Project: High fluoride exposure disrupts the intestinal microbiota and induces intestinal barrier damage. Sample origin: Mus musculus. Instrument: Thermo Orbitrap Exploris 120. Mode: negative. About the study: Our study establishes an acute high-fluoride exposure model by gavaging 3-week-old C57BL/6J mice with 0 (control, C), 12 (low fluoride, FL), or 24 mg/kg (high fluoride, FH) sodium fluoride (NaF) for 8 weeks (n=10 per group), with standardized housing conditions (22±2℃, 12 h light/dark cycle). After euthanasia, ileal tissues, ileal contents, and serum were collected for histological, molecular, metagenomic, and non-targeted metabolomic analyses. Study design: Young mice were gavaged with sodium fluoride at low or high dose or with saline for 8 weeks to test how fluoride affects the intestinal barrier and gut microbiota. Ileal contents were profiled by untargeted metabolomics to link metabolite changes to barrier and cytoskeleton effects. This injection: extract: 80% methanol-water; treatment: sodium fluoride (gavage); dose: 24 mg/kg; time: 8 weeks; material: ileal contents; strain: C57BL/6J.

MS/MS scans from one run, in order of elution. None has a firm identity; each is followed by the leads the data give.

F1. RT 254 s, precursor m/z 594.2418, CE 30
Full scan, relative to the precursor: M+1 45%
[514.2831, 329] = C26H44NO7S- (loss of SO3);
[515.2861, 999] = C26H43O10- (loss of HNS2);
[516.2843, 72]
Annotation: Best ion formula, uncertain: C26H44NO10S2-. Class: Steroids and steroid derivatives. Estimated probability 0.59.

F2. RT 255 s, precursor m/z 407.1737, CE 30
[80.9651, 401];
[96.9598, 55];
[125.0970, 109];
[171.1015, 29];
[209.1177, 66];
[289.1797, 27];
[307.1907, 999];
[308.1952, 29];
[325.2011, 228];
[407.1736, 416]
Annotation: No formula scored well. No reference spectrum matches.

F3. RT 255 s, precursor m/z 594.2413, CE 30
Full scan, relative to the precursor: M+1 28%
[514.2831, 327] = C26H44NO7S- (loss of SO3);
[515.2861, 999] = C26H43O10- (loss of HNS2);
[516.2844, 74]
Annotation: Best ion formula, uncertain: C26H44NO10S2-. Class: Steroids and steroid derivatives. Estimated probability 0.59.

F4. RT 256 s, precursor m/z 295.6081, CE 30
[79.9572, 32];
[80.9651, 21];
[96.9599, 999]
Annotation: Reads as multiply charged ion. This ion alone may not settle the call. Estimated probability 0.90.

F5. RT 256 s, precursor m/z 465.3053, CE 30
[78.9591, 8];
[80.9647, 6] = HO3S-;
[96.9600, 81] = HO4S-;
[152.9962, 25];
[171.0060, 12];
[465.3036, 999] = precursor
Annotation: Likely cholesterol sulfate, CC(C)CCCC(C)C1CCC2C3CC=C4CC(OS(=O)(=O)O)CCC4(C)C3CCC12C or a close isomer (C27H46O4S, [M-H]-). Class: Steroids and steroid derivatives. Estimated probability 0.79.
Chance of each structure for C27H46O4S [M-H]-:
  cholesterol sulfate, CC(C)CCCC(C)C1CCC2C3CC=C4CC(OS(=O)(=O)O)CCC4(C)C3CCC12C (0.35)
  CC(CCC(C)(C)C)C1CCC2C3CC=C4CC(OS(=O)(=O)O)CCC4(C)C3CCC12C (0.11)
  CC(C)CCCC(C)C1CC2C3CC=C4CC(OS(=O)(=O)O)CCC4(C)C3CCC2(C)C1 (0.04)
  not listed (0.50)

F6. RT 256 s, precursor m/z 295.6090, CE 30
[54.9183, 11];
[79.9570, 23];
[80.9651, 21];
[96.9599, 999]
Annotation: Reads as multiply charged ion. This ion alone may not settle the call. Estimated probability 0.90.

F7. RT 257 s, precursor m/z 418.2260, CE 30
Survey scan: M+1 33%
[63.9623, 417];
[64.9703, 50] = HO2S-;
[79.9572, 316];
[80.9651, 79] = HO3S-;
[124.0073, 35] = C2H6NO3S-;
[226.1823, 28];
[290.1423, 82] = C13H24NO4S- (loss of C7H12O2);
[336.2538, 26] = C20H34NO3- (loss of H2O3S);
[400.2159, 103] = C20H34NO5S- (loss of H2O);
[418.2261, 999] = precursor
Annotation: C20H36NO6S-; most likely C20H37NO6S as [M-H]-. No structure assigned. Estimated probability 0.86.

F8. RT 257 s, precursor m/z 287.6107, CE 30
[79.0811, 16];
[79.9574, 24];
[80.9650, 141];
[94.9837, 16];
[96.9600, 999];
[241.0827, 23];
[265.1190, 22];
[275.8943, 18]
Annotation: Reads as inorganic or metal-containing ion. Estimated probability 0.80.

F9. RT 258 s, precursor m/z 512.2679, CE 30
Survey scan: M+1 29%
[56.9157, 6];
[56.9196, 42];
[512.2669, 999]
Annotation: Best ion formula, uncertain: C26H42NO7S-. This ion alone may not settle the call.

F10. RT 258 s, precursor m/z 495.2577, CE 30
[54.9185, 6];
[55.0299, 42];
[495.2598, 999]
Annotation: Best ion formula, uncertain: C26H39O9-. This ion alone may not settle the call.

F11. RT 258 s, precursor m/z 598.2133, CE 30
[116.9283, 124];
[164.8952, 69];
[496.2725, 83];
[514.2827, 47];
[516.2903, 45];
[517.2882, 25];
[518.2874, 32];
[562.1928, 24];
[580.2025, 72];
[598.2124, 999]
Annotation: Precursor loses H2O to 580.2025, 2 H2O to 562.1928. No formula scored well. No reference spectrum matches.

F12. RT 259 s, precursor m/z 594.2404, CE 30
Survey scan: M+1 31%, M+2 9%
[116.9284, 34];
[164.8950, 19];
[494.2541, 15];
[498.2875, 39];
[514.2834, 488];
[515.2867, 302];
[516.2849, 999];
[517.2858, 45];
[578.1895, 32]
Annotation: Best ion formula, uncertain: C26H44NO10S2-.

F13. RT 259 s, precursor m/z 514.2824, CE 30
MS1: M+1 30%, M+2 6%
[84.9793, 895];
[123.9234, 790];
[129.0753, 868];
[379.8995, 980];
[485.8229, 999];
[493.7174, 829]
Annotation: Best ion formula, uncertain: C26H44NO7S-. A better scan would help confirm this. Much of the strong signal is not assigned to this ion.

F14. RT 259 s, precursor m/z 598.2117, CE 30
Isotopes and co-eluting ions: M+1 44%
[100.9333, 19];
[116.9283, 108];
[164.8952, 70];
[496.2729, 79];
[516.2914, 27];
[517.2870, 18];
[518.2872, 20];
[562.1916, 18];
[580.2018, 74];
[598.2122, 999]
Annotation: Precursor loses H2O to 580.2018, 2 H2O to 562.1916. No formula scored well. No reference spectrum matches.

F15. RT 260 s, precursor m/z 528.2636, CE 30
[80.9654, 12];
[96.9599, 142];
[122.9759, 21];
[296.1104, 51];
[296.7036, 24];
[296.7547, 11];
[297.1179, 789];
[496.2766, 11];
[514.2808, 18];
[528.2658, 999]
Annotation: No formula scored well. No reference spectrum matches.

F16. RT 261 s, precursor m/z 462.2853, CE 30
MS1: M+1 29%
[74.0247, 349] = C2H4NO2-;
[75.0086, 35] = C2H3O3-;
[96.9598, 42];
[99.0451, 194] = C5H7O2-;
[113.0245, 49] = C5H5O3-;
[152.9961, 33];
[287.1678, 47];
[297.1182, 32];
[399.2943, 34];
[462.2854, 999] = precursor
Annotation: C26H40NO6-; most likely C26H41NO6 as [M-H]-. No structure assigned. Class: Steroids and steroid derivatives. Estimated probability 0.83.
Chance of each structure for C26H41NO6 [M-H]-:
  7-oxo-glycodeoxycholate, CC(CCC(=O)NCC(=O)O)C1CCC2C3C(=O)CC4CC(O)CCC4(C)C3CC(O)C12C (0.38)
  not listed (0.62)

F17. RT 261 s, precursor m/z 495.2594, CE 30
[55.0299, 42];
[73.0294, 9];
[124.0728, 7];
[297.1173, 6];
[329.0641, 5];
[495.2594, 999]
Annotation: Best ion formula, uncertain: C26H39O9-. This ion alone may not settle the call.

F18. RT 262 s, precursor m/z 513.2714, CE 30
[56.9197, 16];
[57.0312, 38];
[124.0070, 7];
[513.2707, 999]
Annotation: Best ion formula, uncertain: C26H41O10-. This ion alone may not settle the call.

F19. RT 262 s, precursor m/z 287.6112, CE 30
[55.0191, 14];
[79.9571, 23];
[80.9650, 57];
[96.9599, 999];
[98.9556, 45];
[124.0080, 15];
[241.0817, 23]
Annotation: Reads as inorganic or metal-containing ion. Estimated probability 0.80.

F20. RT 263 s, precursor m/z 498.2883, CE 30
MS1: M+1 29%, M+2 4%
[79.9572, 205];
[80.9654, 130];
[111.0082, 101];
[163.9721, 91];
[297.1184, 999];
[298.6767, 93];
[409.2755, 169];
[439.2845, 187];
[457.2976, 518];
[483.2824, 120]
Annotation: Best ion formula, uncertain: C26H44NO6S-.

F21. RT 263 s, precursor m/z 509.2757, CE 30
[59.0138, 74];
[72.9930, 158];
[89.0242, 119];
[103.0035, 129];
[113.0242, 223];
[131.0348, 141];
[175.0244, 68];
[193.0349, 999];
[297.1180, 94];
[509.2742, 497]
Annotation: Candidate ion formulas, none certain: C27H41O9-, score 0.32. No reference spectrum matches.

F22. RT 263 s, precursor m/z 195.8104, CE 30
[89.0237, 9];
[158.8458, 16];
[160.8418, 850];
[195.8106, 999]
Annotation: Reads as inorganic or metal-containing ion. Estimated probability 0.80.

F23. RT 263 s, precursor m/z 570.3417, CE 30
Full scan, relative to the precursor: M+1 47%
[80.9651, 18];
[122.9755, 18];
[124.0069, 9];
[180.0663, 83] = C9H10NO3-;
[297.1180, 8];
[394.2659, 6];
[464.3007, 11] = C26H42NO6- (loss of C7H6O);
[526.3542, 21] = C32H48NO5- (loss of CO2);
[568.1839, 10];
[570.3428, 999] = precursor
Annotation: Likely Tyr-CA, CC(CCC(=O)NC(Cc1ccc(O)cc1)C(=O)O)C1CCC2C3C(O)CC4CC(O)CCC4(C)C3CC(O)C12C or a close isomer (C33H49NO7, [M-H]-). Class: Steroids and steroid derivatives. Estimated probability 0.83.
Chance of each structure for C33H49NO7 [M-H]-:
  Tyr-CA, CC(CCC(=O)NC(Cc1ccc(O)cc1)C(=O)O)C1CCC2C3C(O)CC4CC(O)CCC4(C)C3CC(O)C12C (0.10)
  Tyr-aMCA, CC(CCC(=O)NC(Cc1ccc(O)cc1)C(=O)O)C1CCC2C3C(O)C(O)C4CC(O)CCC4(C)C3CCC12C (in silico) (0.05)
  CC(CCC(=O)NC(Cc1ccc(O)cc1)C(=O)O)C1C(O)CC2C3C(O)CC4CC(O)CCC4(C)C3CCC21C (in silico) (0.03)
  not listed (0.82)

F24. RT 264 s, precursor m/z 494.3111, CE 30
[54.9149, 53];
[54.9186, 339];
[54.9211, 43];
[54.9245, 201];
[74.0246, 45] = C2H4NO2-;
[104.0352, 149] = C3H6NO3-;
[297.1173, 43];
[432.3108, 174] = C26H42NO4- (loss of CH2O3);
[464.3007, 999] = C26H42NO6- (loss of CH2O);
[476.2975, 49]
Annotation: Likely Ser-CA, CC(CCC(=O)NC(CO)C(=O)O)C1CCC2C3C(O)CC4CC(O)CCC4(C)C3CC(O)C12C or a close isomer (C27H45NO7, [M-H]-). Class: Steroids and steroid derivatives. Estimated probability 0.88. The spectrum may be mixed.

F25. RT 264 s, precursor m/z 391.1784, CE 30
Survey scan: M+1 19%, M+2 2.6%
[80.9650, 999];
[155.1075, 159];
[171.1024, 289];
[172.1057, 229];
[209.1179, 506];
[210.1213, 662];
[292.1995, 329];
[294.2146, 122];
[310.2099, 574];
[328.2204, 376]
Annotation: Composition C18H31O7S-; not identified further. A better scan would help confirm this. Much of the strong signal is not assigned to this ion.

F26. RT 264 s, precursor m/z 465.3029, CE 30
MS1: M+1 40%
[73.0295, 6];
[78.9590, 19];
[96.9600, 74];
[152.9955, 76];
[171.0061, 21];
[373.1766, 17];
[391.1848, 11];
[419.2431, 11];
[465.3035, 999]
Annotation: Best ion formula, uncertain: C27H45O4S-.

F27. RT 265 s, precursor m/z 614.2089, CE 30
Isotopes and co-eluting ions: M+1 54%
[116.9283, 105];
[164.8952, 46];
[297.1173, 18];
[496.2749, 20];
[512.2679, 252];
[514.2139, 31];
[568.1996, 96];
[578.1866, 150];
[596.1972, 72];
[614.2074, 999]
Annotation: Precursor loses H2O to 596.1972, 2 H2O to 578.1866. No formula scored well. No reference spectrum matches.

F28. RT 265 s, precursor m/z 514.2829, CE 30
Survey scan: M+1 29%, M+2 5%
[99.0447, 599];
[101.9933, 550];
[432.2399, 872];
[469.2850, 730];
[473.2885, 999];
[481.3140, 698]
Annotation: Best ion formula, uncertain: C26H44NO7S-. A better scan would help confirm this. Much of the strong signal is not assigned to this ion.

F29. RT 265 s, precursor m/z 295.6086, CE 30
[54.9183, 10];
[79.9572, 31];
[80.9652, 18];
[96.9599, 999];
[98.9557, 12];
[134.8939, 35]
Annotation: Reads as multiply charged ion. This ion alone may not settle the call. Estimated probability 0.90.

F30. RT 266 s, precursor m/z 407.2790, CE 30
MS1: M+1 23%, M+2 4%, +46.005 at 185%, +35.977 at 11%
[80.9650, 9];
[307.1907, 18] = C18H27O4- (loss of C6H12O);
[327.2178, 10] = C18H31O5- (loss of C6H8);
[407.2782, 999] = precursor
Annotation: C24H39O5-; most likely C24H40O5 as [M-H]-. No structure assigned. A better scan would help confirm this. Estimated probability 0.78.

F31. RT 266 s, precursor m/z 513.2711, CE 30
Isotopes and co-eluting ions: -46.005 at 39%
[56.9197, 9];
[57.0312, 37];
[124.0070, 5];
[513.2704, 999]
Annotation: Best ion formula, uncertain: C26H41O10-. This ion alone may not settle the call.

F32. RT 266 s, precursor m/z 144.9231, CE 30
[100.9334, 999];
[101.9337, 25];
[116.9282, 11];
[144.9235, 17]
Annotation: Reads as inorganic or metal-containing ion. A better scan would help confirm this. Estimated probability 0.78.

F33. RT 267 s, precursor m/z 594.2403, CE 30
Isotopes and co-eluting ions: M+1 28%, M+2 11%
[514.2824, 999] = C26H44NO7S- (loss of SO3);
[515.2867, 66]
Annotation: C26H44NO10S2-; most likely C26H45NO10S2 as [M-H]-. No structure assigned. Class: Steroids and steroid derivatives. Estimated probability 0.89.
Chance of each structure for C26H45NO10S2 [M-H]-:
  CC(CCC(=O)NCCS(=O)(=O)O)C1CCC2C3C(OS(=O)(=O)O)CC4CC(O)CCC4(C)C3CC(O)C12C (0.12)
  CC(CCC(=O)NCCS(=O)(=O)O)C1CCC2C3C(OS(=O)(=O)O)C(O)C4CC(O)CCC4(C)C3CCC12C (0.10)
  3-Sulfocholyltaurine, CC(CCC(=O)NCCS(=O)(=O)O)C1CCC2C3C(O)CC4CC(OS(=O)(=O)O)CCC4(C)C3CC(O)C12C (0.10)
  not listed (0.68)

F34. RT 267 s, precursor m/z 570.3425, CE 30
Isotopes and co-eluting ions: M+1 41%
[122.9757, 14];
[124.0070, 7];
[180.0663, 100] = C9H10NO3-;
[181.0694, 10];
[464.2969, 9];
[526.3520, 21] = C32H48NO5- (loss of CO2);
[534.1388, 9];
[570.3391, 999] = precursor
Annotation: Likely Tyr-CA, CC(CCC(=O)NC(Cc1ccc(O)cc1)C(=O)O)C1CCC2C3C(O)CC4CC(O)CCC4(C)C3CC(O)C12C or a close isomer (C33H49NO7, [M-H]-). Class: Steroids and steroid derivatives. A better scan would help confirm this. Estimated probability 0.90.
Chance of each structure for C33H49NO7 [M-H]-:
  Tyr-CA, CC(CCC(=O)NC(Cc1ccc(O)cc1)C(=O)O)C1CCC2C3C(O)CC4CC(O)CCC4(C)C3CC(O)C12C (0.15)
  Tyr-aMCA, CC(CCC(=O)NC(Cc1ccc(O)cc1)C(=O)O)C1CCC2C3C(O)C(O)C4CC(O)CCC4(C)C3CCC12C (in silico) (0.03)
  not listed (0.82)
